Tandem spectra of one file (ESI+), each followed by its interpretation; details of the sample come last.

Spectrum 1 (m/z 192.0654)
72.9373 (3), 90.9477 (5), 118.0651 (8, C8H8N+ (loss of C2H2O3)), 120.0808 (6, C8H10N+ (loss of C2O3)), 130.0652 (5, C9H8N+ (loss of CH2O3)), 132.9583 (15), 133.0523 (4), 146.0601 (19, C9H8NO+ (loss of CH2O2)), 147.0680 (19, C9H9NO+•), 148.0758 (31, C9H10NO+ (loss of CO2)), 149.9612 (5), 150.9690 (37), 164.0703 (6, C9H10NO2+ (loss of CO)), 164.1072 (3), 167.9717 (3), 174.0548 (4, C10H8NO2+ (loss of H2O)), 174.0908 (3), 192.0655 (100, C10H10NO3+ (precursor))
ID: Likely formula C10H9NO3 ([M+H]+, ion C10H10NO3+). It comes off at 1.2 min.

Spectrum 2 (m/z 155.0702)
72.9374 (26), 79.0545 (18, C6H7+ (loss of C2H4O3)), 81.0701 (60, C6H9+ (loss of C2H2O3)), 83.0493 (14, C5H7O+ (loss of C3H4O2)), 90.9478 (19), 95.0493 (35, C6H7O+ (loss of C2H4O2)), 109.0649 (62, C7H9O+ (loss of CH2O2)), 111.0441 (24, C6H7O2+ (loss of C2H4O)), 113.0598 (45, C6H9O2+ (loss of C2H2O)), 113.9638 (21), 127.0756 (29, C7H11O2+ (loss of CO)), 130.9820 (26), 131.9741 (18), 132.9585 (18), 137.0599 (73, C8H9O2+ (loss of H2O)), 137.0793 (24), 150.9691 (42), 155.0705 (100, C8H11O3+ (precursor))
ID: Likely formula C8H10O3 ([M+H]+, ion C8H11O3+). It comes off at 1.3 min.

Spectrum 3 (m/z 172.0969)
72.9375 (49), 84.0446 (11, C4H6NO+ (loss of C4H8O2)), 86.0601 (17, C4H8NO+ (loss of C4H6O2)), 87.0442 (16, C4H7O2+ (loss of C4H7NO)), 90.9478 (72), 98.0602 (39, C5H8NO+ (loss of C3H6O2)), 108.9584 (46), 112.0758 (18, C6H10NO+ (loss of C2H4O2)), 121.0077 (15), 126.0915 (100, C7H12NO+ (loss of CH2O2)), 130.0864 (25, C6H12NO2+ (loss of C2H2O)), 139.0182 (29), 144.1021 (22, C7H14NO2+ (loss of CO)), 149.9612 (42), 154.0864 (88, C8H12NO2+ (loss of H2O)), 154.1226 (28), 167.9718 (30), 172.0972 (66, C8H14NO3+ (precursor))
ID: Likely formula C8H13NO3 ([M+H]+, ion C8H14NO3+). It comes off at 2.5 min.

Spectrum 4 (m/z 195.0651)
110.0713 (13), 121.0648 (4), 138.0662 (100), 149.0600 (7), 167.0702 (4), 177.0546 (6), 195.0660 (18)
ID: Likely formula C10H10O4 ([M+H]+, ion C10H11O4+). It comes off at 2.9 min.

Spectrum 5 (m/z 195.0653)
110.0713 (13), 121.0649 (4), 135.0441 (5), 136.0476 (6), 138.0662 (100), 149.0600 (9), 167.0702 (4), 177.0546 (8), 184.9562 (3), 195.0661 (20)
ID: Likely formula C10H10O4 ([M+H]+, ion C10H11O4+). It comes off at 3.6 min.

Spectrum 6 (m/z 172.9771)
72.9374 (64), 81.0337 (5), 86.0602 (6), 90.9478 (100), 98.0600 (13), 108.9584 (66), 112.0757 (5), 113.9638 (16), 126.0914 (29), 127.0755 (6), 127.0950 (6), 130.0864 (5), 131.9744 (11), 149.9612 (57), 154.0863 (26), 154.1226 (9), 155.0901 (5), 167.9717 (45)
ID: Likely inorganic or metal-containing ion. It comes off at 4.3 min.

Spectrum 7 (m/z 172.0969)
72.9374 (21), 86.0601 (17, C4H8NO+ (loss of C4H6O2)), 87.0442 (12, C4H7O2+ (loss of C4H7NO)), 90.9477 (31), 98.0601 (37, C5H8NO+ (loss of C3H6O2)), 108.9584 (22), 112.0757 (15, C6H10NO+ (loss of C2H4O2)), 125.9613 (12), 126.0914 (100, C7H12NO+ (loss of CH2O2)), 130.0863 (20, C6H12NO2+ (loss of C2H2O)), 139.0183 (15), 144.1018 (15, C7H14NO2+ (loss of CO)), 148.9772 (25), 149.9612 (15), 154.0864 (91, C8H12NO2+ (loss of H2O)), 154.1225 (21), 167.9717 (12), 172.0972 (59, C8H14NO3+ (precursor))
ID: Likely formula C8H13NO3 ([M+H]+, ion C8H14NO3+). It comes off at 5.1 min.

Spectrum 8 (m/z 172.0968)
72.9374 (18), 86.0601 (17, C4H8NO+ (loss of C4H6O2)), 87.0441 (12, C4H7O2+ (loss of C4H7NO)), 90.9477 (28), 98.0601 (34, C5H8NO+ (loss of C3H6O2)), 108.9583 (18), 112.0757 (12, C6H10NO+ (loss of C2H4O2)), 125.9609 (12), 126.0914 (100, C7H12NO+ (loss of CH2O2)), 130.0863 (18, C6H12NO2+ (loss of C2H2O)), 139.0182 (13), 144.1019 (16, C7H14NO2+ (loss of CO)), 148.9770 (22), 149.9611 (16), 154.0863 (88, C8H12NO2+ (loss of H2O)), 154.1226 (23), 167.9715 (13), 172.0971 (58, C8H14NO3+ (precursor))
ID: Likely formula C8H13NO3 ([M+H]+, ion C8H14NO3+). It comes off at 5.5 min.

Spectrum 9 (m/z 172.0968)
72.9374 (18), 84.0445 (11, C4H6NO+ (loss of C4H8O2)), 86.0601 (17, C4H8NO+ (loss of C4H6O2)), 87.0441 (11, C4H7O2+ (loss of C4H7NO)), 90.9477 (23), 98.0601 (39, C5H8NO+ (loss of C3H6O2)), 108.9584 (16), 112.0758 (13, C6H10NO+ (loss of C2H4O2)), 125.9611 (14), 126.0914 (100, C7H12NO+ (loss of CH2O2)), 130.0864 (16, C6H12NO2+ (loss of C2H2O)), 139.0182 (10), 144.1020 (16, C7H14NO2+ (loss of CO)), 148.9772 (26), 149.9611 (13), 154.0863 (78, C8H12NO2+ (loss of H2O)), 154.1226 (19), 172.0969 (55, C8H14NO3+ (precursor))
ID: Likely formula C8H13NO3 ([M+H]+, ion C8H14NO3+). It comes off at 7.1 min.

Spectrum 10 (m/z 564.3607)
71.0131 (22, C3H3O2+), 73.0285 (8, C3H5O2+), 85.0286 (20, C4H5O2+), 87.0443 (9, C4H7O2+), 89.0598 (100, C4H9O2+), 97.0285 (45, C5H5O2+), 101.0232 (4, C4H5O3+), 127.0391 (6, C6H7O3+), 133.0860 (68, C6H13O3+), 141.0186 (8, C6H5O4+), 149.0445 (8, C5H9O5+), 177.0401 (13, C6H9O6+), 177.1121 (24, C8H17O4+), 289.0544 (6), 335.0600 (9), 353.0727 (5), 447.3467 (8), 547.3353 (5, C24H51O13+ (loss of NH3))
ID: [M+NH4]+ of C24H50O13; best candidate, uncertain: dodecaethylene glycol, OCCOCCOCCOCCOCCOCCOCCOCCOCCOCCOCCOCCO. It comes off at 8.4 min.
Possible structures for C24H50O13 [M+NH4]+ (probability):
dodecaethylene glycol, OCCOCCOCCOCCOCCOCCOCCOCCOCCOCCOCCOCCO: 60%
OCCOCCOCCOCCOCCOCCCCOCCOCCOCCOCCOCCOO: 4%
COC(COCCOCCOCCOCCOCCOCCOCCOCCOCCOCCO)OC: 4%
none of these: 32%

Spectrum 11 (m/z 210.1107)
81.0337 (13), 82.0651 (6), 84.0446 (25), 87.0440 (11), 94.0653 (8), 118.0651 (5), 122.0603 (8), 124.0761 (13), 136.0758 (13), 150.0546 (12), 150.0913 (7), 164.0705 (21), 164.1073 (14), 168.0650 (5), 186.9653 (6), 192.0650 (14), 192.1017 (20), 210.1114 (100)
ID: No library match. No confident formula. Neutral losses: C3H6 to 168.0650. Low-mass fragments fit 136.0758 C8H10NO+, 122.0603 C7H8NO+, 118.0651 C8H8N+, 94.0653 C6H8N+, 87.0440 C4H7O2+, 84.0446 C4H6NO+, 82.0651 C5H8N+, 81.0337 C5H5O+. It comes off at 8.5 min.

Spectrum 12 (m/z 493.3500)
81.0700 (5, C6H9+), 83.0854 (2, C6H11+), 95.0856 (5, C7H11+), 109.1013 (11, C8H13+), 121.1018 (1), 127.1119 (22, C8H15O+), 202.1080 (1), 327.2530 (34, C19H35O4+ (loss of C8H15NaO2)), 349.2355 (38, C19H34NaO4+ (loss of C8H16O2)), 447.3488 (2), 450.1076 (1), 493.3493 (100, C27H50NaO6+ (precursor))
ID: Tentative composition C27H50NaO6+. It comes off at 9.3 min.

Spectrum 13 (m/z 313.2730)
71.0858 (29, C5H11+), 81.0701 (18, C6H9+), 83.0858 (12, C6H11+), 85.1014 (20, C6H13+), 89.0597 (2), 91.0542 (2, C7H7+), 95.0856 (25, C7H11+), 97.0648 (2, C6H9O+), 97.1010 (4, C7H13+), 109.1012 (13, C8H13+), 121.1011 (2, C9H13+ (loss of C10H24O3)), 123.0419 (4), 123.1167 (6, C9H15+ (loss of C10H22O3)), 181.0836 (6), 239.2369 (4, C16H31O+ (loss of C3H6O2)), 257.2475 (5, C16H33O2+ (loss of C3H4O)), 267.1158 (2), 313.2731 (100, C19H37O3+ (precursor))
ID: Likely the lipid MG 16:0 (C19H38O4, [M+H-H2O]+). It comes off at 10.2 min.

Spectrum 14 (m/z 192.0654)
72.0448 (3), 91.0542 (3, C7H7+ (loss of C3H3NO3)), 100.0757 (3), 105.0699 (3), 109.0649 (4, C7H9O+ (loss of C3HNO2)), 118.0651 (9, C8H8N+ (loss of C2H2O3)), 119.0492 (68, C8H7O+ (loss of C2H3NO2)), 120.0809 (6, C8H10N+ (loss of C2O3)), 130.0653 (5, C9H8N+ (loss of CH2O3)), 133.0535 (3), 133.0648 (5, C9H9O+ (loss of CHNO2)), 146.0601 (20, C9H8NO+ (loss of CH2O2)), 146.0974 (3), 147.0680 (19, C9H9NO+•), 148.0758 (33, C9H10NO+ (loss of CO2)), 164.0706 (5, C9H10NO2+ (loss of CO)), 174.0541 (3), 192.0656 (100, C10H10NO3+ (precursor))
ID: Ion formula C10H10NO3+; adduct and structure open. This scan alone may not settle the call. It comes off at 10.5 min.

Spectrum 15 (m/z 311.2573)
79.0544 (11, C6H7+), 81.0700 (25, C6H9+), 83.0856 (38, C6H11+), 93.0700 (17, C7H9+), 95.0855 (27, C7H11+), 97.0650 (17, C6H9O+), 97.1012 (28, C7H13+), 107.0854 (13, C8H11+), 109.0647 (10, C7H9O+), 109.1015 (19, C8H13+), 121.1016 (19, C9H13+ (loss of C10H22O3)), 123.0418 (25), 123.0806 (15, C8H11O+ (loss of C11H24O2)), 123.1166 (11, C9H15+ (loss of C10H20O3)), 135.1167 (12, C10H15+ (loss of C9H20O3)), 237.1109 (19), 253.1415 (10), 311.2570 (100, C19H35O3+ (precursor))
ID: Ion formula C19H35O3+; adduct and structure open. It comes off at 12.2 min.

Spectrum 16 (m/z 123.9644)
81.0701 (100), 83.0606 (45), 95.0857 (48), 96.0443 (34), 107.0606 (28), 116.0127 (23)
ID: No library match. No confident formula. It comes off at 14.5 min.

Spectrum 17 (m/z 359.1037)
72.0447 (9, C3H6NO+), 88.0216 (19, C3H6NS+), 99.0554 (7, C4H7N2O+), 114.0373 (5, C5H8NS+), 124.0756 (4, C7H10NO+), 132.0478 (16, C5H10NOS+), 142.0864 (13, C7H12NO2+), 159.0587 (10, C6H11N2OS+), 175.0537 (4, C6H11N2O2S+ (loss of C5H13O5P)), 184.0970 (9, C9H14NO3+ (loss of C2H10NO4PS)), 243.1163 (9), 261.1266 (100, C11H21N2O3S+ (loss of H3PO4))
ID: [M+H]+ of C11H23N2O7PS; best candidate, uncertain: Phosphopantetheine, CC(C)(COP(=O)(O)O)C(O)C(=O)NCCC(=O)NCCS. It comes off at 15.6 min.
Possible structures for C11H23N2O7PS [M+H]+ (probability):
Phosphopantetheine, CC(C)(COP(=O)(O)O)C(O)C(=O)NCCC(=O)NCCS: 65%
none of these: 35%

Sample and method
Instrument: Q Exactive
Study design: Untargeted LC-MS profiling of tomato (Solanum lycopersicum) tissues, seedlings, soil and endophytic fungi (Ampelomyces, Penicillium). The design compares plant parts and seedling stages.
Run type: blank
Method: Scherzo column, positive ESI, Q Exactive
Project: Tomato Endophyte Positive Mode
